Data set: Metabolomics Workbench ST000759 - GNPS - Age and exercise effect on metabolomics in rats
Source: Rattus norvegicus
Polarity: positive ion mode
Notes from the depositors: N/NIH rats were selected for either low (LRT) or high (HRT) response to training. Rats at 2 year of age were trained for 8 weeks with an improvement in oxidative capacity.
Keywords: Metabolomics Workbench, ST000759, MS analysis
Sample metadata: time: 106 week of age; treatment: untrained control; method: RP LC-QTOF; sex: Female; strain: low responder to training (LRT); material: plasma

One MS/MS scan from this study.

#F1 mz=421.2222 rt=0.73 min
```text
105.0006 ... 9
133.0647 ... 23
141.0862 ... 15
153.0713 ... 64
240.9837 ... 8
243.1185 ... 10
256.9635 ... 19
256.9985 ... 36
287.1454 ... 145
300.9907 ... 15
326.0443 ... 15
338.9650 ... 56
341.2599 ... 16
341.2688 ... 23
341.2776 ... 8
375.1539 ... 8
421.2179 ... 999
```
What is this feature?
Mass differences fit SO3 to 341.2688, HPO3 to 341.2599.
